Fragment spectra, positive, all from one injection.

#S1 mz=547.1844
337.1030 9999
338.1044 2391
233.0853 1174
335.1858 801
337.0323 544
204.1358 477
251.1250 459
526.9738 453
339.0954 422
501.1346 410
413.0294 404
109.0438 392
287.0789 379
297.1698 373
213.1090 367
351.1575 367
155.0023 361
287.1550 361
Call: Candidate ion formulas, none certain: C25H31N4O8S+ 0.12. Retention 193 s.

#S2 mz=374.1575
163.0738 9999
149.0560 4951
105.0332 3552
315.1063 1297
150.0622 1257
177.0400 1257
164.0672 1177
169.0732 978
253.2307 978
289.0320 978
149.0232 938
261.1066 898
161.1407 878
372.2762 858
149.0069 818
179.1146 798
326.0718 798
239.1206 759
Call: Ion formula probably C20H24NO6+. A better scan would help confirm this. Retention 361 s.
Peak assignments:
- 105.0332 C7H5O+
- 149.0069 C4H5O6+
- 149.0232 C8H5O3+
- 163.0738 C10H11O2+
- 177.0400 C6H9O6+

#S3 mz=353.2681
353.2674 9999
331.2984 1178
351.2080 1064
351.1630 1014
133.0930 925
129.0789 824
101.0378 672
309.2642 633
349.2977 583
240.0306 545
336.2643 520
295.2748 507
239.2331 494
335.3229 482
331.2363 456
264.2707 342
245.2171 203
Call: Ion formula probably C19H38NaO4+. Another ion of the same compound would help confirm this. Retention 431 s.

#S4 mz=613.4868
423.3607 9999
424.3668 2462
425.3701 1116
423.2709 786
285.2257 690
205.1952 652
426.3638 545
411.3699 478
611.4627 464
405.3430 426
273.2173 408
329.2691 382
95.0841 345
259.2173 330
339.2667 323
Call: Ion formula probably C39H65O5+. A better scan would help confirm this. Retention 525 s.
Peak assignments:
- 205.1952 C15H25+
- 423.3607 C30H47O+

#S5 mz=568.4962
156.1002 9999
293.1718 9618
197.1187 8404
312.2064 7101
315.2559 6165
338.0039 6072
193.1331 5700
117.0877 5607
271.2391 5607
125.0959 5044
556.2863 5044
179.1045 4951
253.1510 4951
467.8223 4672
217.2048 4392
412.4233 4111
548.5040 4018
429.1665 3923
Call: Ion formula probably C34H66NO5+. A better scan would help confirm this. Retention 543 s.

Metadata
Organism: Homo sapiens
Instrument: maXis
Method: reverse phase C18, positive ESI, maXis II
Material: skin swab
Clinical group: deceased
Treatment: decomposition of donor body outdoors
Extract: 80% methanol
Dataset: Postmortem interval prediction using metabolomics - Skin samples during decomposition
